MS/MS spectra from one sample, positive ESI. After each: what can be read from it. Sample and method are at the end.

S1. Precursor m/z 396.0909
tall (>40%): [185.0421 [C6H10NaO5+], 231.0475 [C7H12NaO7+ (C8H7NO3 lost)]]
medium (10-40%): [203.0525 [C6H12NaO6+ (C9H7NO4 lost)], 396.0926 [precursor]]
short (<10%): [85.0290, 95.0118, 97.0287, 109.0297, 113.0212, 125.0223, 127.0385, 128.0461, 132.0446 [C8H6NO+], 141.0541, 149.0615, 157.0493, 161.0471, 169.0474, 177.0549 [C10H9O3+], 186.0457, 187.0261, 188.0344, 204.0591, 216.0271, 231.0258, 232.0515, 235.0973, 379.0869]
-> [M+Na]+ of C15H19NO10; probably DIMBOA + O-Hex, COc1ccc2c(c1)OC(OC1OC(CO)C(O)C(O)C1O)C(=O)N2O or a near isomer. Confidence 0.85. RT 115 s.
Ranked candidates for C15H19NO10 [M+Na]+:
  DIMBOA + O-Hex, COc1ccc2c(c1)OC(OC1OC(CO)C(O)C(O)C1O)C(=O)N2O, p=85%
  other, p=15%

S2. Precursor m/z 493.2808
tall (>40%): [493.2807 [precursor]]
medium (10-40%): [98.0968 [C6H12N+], 119.0494 [C8H7O+], 155.1178 [C8H15N2O+], 229.2021 [C11H25N4O+], 251.0701 [C16H11O3+], 265.0857 [C17H13O3+]]
short (<10%): [84.0814 [C5H10N+], 100.0761 [C5H10NO+], 112.1123 [C7H14N+], 120.0575 [C8H8O+•], 129.1387 [C7H17N2+], 147.0441 [C9H7O2+], 156.1213, 169.1335 [C9H17N2O+], 212.1757 [C11H22N3O+], 214.1912 [C11H24N3O+], 252.0735, 253.0857 [C16H13O3+], 266.0892, 269.0803, 322.1433, 419.1960 [C25H27N2O4+ (C3H10N2 lost)], 450.2380 [C26H32N3O4+ (C2H5N lost)], 464.2540 [C27H34N3O4+ (CH3N lost)], 465.2577, 476.2545 [C28H34N3O4+ (NH3 lost)], 477.2581]
-> Tentatively O=C1C2c3cc(ccc3OC2c2ccc(O)cc2)C2CC(O)=NCCCN1CCCCNCCCN2 or a related isomer (C28H36N4O4, [M+H]+). Likely class: 2-arylbenzofuran flavonoids. Confidence 0.51. RT 117 s.
Ranked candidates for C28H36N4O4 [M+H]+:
  O=C1C2c3cc(ccc3OC2c2ccc(O)cc2)C2CC(O)=NCCCN1CCCCNCCCN2, p=35%
  O=C1CC2NCCCNCCCCN(CCCN1)C(=O)C=Cc1ccc(O)c(c1)Oc1ccc2cc1, p=12%
  O=C1CC2NCCCNCCCCN(CCCN1)C(=O)C1c3c(cccc32)OC1c1ccc(O)cc1, p=11%
  O=C1CC2NCCCCNCCCN(CCCN1)C(=O)C1c3cc2ccc3OC1c1ccc(O)cc1, p=6%
  other, p=36%

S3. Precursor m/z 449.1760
tall (>40%): [196.0604 [C9H10NO4+], 224.0552 [C10H10NO5+]]
medium (10-40%): [155.0723 [C11H9N+•], 166.0500 [C8H8NO3+], 181.0368 [C8H7NO4+•], 208.0637 [C13H8N2O+•], 209.0840 [C14H11NO+•], 225.0589, 242.0658 [C10H12NO6+], 287.0548 [C15H11O6+ (C3H18N2O5 lost)], 433.2065]
short (<10%): [106.0303, 124.0411, 137.0489, 138.0552 [C7H8NO2+], 149.0618, 153.0546 [C8H9O3+], 164.0364, 173.0833, 177.0569, 179.0594, 181.0878, 197.0638, 209.0652, 224.0348, 243.0731, 268.0855, 287.1504]
-> C18H29N2O11+; most likely C18H25NO11 as [M+NH4]+. No structure assigned. Confidence 0.71. RT 120 s.

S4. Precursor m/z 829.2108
tall (>40%): [185.0420 [C6H10NaO5+], 426.1003 [C16H21NNaO11+]]
medium (10-40%): [191.0552 [C7H11O6+], 203.0525 [C6H12NaO6+], 231.0474 [C7H12NaO7+], 427.1038]
short (<10%): [96.0188, 113.0214, 141.0523, 157.0470, 169.0472, 186.0456, 190.0472, 192.0591, 202.0484, 217.0348, 218.0420, 224.0555, 232.0507, 246.0374, 409.0986, 428.1065]
-> Best ion formula, uncertain: C32H42N2NaO22+. Likely class: Organooxygen compounds. Confidence 0.54. RT 122 s.

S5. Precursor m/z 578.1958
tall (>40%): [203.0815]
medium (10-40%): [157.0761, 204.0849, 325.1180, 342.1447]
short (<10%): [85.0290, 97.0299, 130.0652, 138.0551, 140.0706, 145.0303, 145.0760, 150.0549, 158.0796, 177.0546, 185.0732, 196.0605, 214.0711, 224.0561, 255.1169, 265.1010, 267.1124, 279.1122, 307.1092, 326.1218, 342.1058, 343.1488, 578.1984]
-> By mass alone: 157.0761 C10H9N2+, 140.0706 C7H10NO2+, 130.0652 C9H8N+. Formula candidates: C30H32N3O7S+ 0.08. RT 126 s.

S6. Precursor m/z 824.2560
tall (>40%): [196.0605 [C9H10NO4+], 224.0554 [C10H10NO5+], 242.0658 [C10H12NO6+]]
medium (10-40%): [181.0370 [C8H7NO4+•], 225.0590]
short (<10%): [85.0293, 137.0471, 153.0544 [C8H9O3+], 164.0347, 168.0654, 179.0576, 197.0639, 226.0605, 243.0691, 447.3486, 493.2829]
-> Best ion formula, uncertain: C32H46N3O22+. Another ion of the same compound would help confirm this. Confidence 0.68. RT 127 s.

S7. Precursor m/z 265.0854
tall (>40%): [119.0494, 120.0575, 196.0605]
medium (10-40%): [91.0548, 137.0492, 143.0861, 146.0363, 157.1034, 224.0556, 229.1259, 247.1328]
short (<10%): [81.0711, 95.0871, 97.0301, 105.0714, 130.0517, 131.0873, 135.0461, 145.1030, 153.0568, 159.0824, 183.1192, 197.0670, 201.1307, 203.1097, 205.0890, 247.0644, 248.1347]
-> Best ion formula, uncertain: C17H13O3+. RT 127 s.

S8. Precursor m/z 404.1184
tall (>40%): [196.0605 [C9H10NO4+], 224.0554 [C10H10NO5+ (C6H12O6 lost)]]
medium (10-40%): [137.0473 [C7H7NO2+•], 181.0370 [C8H7NO4+•], 197.0639, 208.0604 [C10H10NO4+ (C6H12O7 lost)], 225.0590]
short (<10%): [85.0289, 91.0548 [C7H7+], 121.0286, 123.0443, 125.0600, 136.0396, 153.0545 [C8H9O3+], 164.0342, 166.0134, 168.0661, 177.0547 [C10H9O3+], 178.0495, 178.0587, 179.0580, 180.0295, 180.0654 [C9H10NO3+], 182.0405, 193.0857 [C11H13O3+], 209.0634, 226.0721 [C10H12NO5+ (C6H10O6 lost)], 242.0680]
-> Tentatively COc1ccc2c(c1OC)OC(OC1OC(CO)C(O)C(O)C1O)C(=O)N2O or a related isomer (C16H21NO11, [M+H]+). Likely class: Organooxygen compounds. Confidence 0.57. RT 128 s.
Ranked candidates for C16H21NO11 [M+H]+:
  COc1ccc2c(c1OC)OC(OC1OC(CO)C(O)C(O)C1O)C(=O)N2O, p=57%
  COc1cc2c(cc1OC)N(O)C(=O)C(OC1OC(CO)C(O)C(O)C1O)O2 (in silico), p=3%
  other, p=40%

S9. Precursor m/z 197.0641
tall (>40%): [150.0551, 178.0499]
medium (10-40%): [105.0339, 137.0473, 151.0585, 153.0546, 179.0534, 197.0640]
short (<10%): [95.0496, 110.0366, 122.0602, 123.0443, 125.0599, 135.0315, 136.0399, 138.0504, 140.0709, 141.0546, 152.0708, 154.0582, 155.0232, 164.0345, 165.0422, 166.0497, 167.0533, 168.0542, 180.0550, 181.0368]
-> C9H10NO4+; most likely C9H9NO4 as [M+H]+. No structure assigned. What was isolated is the M+1 isotope of that ion. Confidence 0.90. RT 130 s.

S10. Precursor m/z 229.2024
tall (>40%): [155.1180 [C8H15N2O+ (C3H10N2 lost)], 229.2024 [precursor]]
medium (10-40%): [83.0870, 85.0290, 97.0299, 107.0871, 112.1123 [C7H14N+ (C4H11N3O lost)], 113.0713 [C5H9N2O+ (C6H16N2 lost)], 119.0873, 131.0857, 173.1327, 183.1199, 201.1275, 212.1765 [C11H22N3O+ (NH3 lost)]]
short (<10%): [79.0556, 81.0351, 81.0712, 93.0715, 95.0870, 105.0716, 109.1028, 111.0821, 127.0406, 145.1031, 156.1232, 159.1193, 166.0525, 185.1354]
-> Best ion formula, uncertain: C11H25N4O+. Confidence 0.69. RT 130 s.
Ranked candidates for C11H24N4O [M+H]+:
  N-(3-aminopropyl)-N'-(3-isocyanatopropyl)butane-1,4-diamine, NCCCNCCCCNCCCN=C=O, p=10%
  O=C1NCCCNCCCCNCCCN1 (in silico), p=3%
  other, p=87%

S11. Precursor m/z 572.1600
tall (>40%): [185.0421 [C6H10NaO5+], 201.0370 [C6H10NaO6+], 347.0948 [C12H20NaO10+], 541.1404 [C21H28NNaO14+•]]
medium (10-40%): [95.0109 [C3H4NaO2+], 112.0133, 113.0213 [C3H6NaO3+], 141.0523 [C5H10NaO3+], 157.0472 [C5H10NaO4+], 169.0470 [C6H10NaO4+], 202.0442, 203.0529 [C6H12NaO6+], 245.0632 [C8H14NaO7+], 259.0786 [C9H16NaO7+], 287.0734, 303.1057 [C11H20NaO8+], 319.0993 [C11H20NaO9+], 331.0998 [C12H20NaO9+], 348.1000, 365.1050 [C12H22NaO11+], 393.1005 [C13H22NaO12+ (C9H9NO3 lost)], 542.1435]
short (<10%): [83.0110 [C2H4NaO2+], 84.0187, 96.0189, 126.0288, 156.0392, 543.1472]
-> Best ion formula, uncertain: C22H31NNaO15+. Confidence 0.64. RT 130 s.

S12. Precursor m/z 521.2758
tall (>40%): [89.0603, 131.0493 [C9H7O+], 155.1179 [C8H15N2O+], 265.0859 [C17H13O3+], 521.2756 [precursor]]
medium (10-40%): [103.0547 [C8H7+], 119.0495 [C8H7O+], 120.0576 [C8H8O+•], 133.0860, 161.0620, 163.0754 [C10H11O2+], 177.1147, 229.2020 [C11H25N4O+], 239.1866 [C12H23N4O+], 257.1971 [C12H25N4O2+], 266.0893, 313.0815 [C16H13N2O5+], 341.0773]
short (<10%): [87.0456, 132.0544, 133.0662, 137.0597 [C8H9O2+], 166.0522, 258.2047, 314.0904, 419.1985 [C25H27N2O4+ (C4H10N2O lost)], 493.2900, 504.2471]
-> Best ion formula, uncertain: C29H37N4O5+. The call may need more than this one scan. Confidence 0.63. RT 140 s.

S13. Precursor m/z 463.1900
tall (>40%): [196.0605 [C9H10NO4+]]
medium (10-40%): [181.0370 [C8H7NO4+•], 197.0638, 224.0554 [C10H10NO5+], 225.0625]
short (<10%): [125.0615, 137.0474, 152.0727, 153.0545 [C8H9O3+], 161.0598 [C10H9O2+], 164.0339, 166.0514, 168.0656, 169.0753, 182.0434, 195.0552, 223.0629, 224.0346, 226.0700, 238.0751, 256.0813 [C11H14NO6+], 257.0886, 301.1080, 302.1163, 387.1163, 447.3558]
-> C19H31N2O11+; most likely C19H27NO11 as [M+NH4]+. No structure assigned. Confidence 0.74. RT 144 s.

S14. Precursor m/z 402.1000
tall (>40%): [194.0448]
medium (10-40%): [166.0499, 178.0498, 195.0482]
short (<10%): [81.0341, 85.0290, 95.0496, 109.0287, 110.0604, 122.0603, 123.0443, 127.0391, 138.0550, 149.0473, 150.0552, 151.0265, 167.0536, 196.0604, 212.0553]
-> By mass alone: 110.0604 C6H8NO+. Formula candidates: C20H20NO6S+ 0.42; C12H24N3O8S2+ 0.15. RT 148 s.

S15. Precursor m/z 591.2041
tall (>40%): [591.2050 [precursor]]
medium (10-40%): [185.0423 [C6H10NaO5+], 232.0708 [C11H13NaO4+•]]
short (<10%): [83.0112 [C2H4NaO2+], 85.0299, 87.0454, 89.0603 [C4H9O2+], 95.0109 [C3H4NaO2+], 96.0197, 97.0294, 112.0148, 113.0213 [C3H6NaO3+], 126.0302, 127.0403, 133.0861 [C6H13O3+], 157.0498 [C7H9O4+], 166.0523, 177.1141, 194.0479, 201.0367 [C6H10NaO6+], 203.0523 [C6H12NaO6+], 203.0822, 217.0507 [C12H9O4+], 232.0487, 233.0753, 365.1230 [C18H21O8+], 381.1151 [C16H22NaO9+], 407.1301]
-> C27H36NaO13+; most likely C27H36O13 as [M+Na]+. No structure assigned. Confidence 0.98. RT 149 s.
Ranked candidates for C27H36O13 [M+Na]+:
  Citrusin B, COc1cc(C(O)C(CO)Oc2c(OC)cc(C=CCO)cc2OC)ccc1OC1OC(CO)C(O)C(O)C1O, p=6%
  COc1cc(C(O)C(COC2OC(CO)C(O)C(O)C2O)Oc2c(OC)cc(C=CCO)cc2OC)ccc1O, p=5%
  Guaiacylglycerol beta-sinapyl ether 7-O-glucoside, COc1cc(C(OC2OC(CO)C(O)C(O)C2O)C(CO)Oc2c(OC)cc(C=CCO)cc2OC)ccc1O, p=5%
  other, p=84%

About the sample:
Species: Zea mays
Mass spectrometer: Q-Exactive
Run details: method: Q-Exactive LC-MS/MS; health: infected
Title: 3D-Maize I
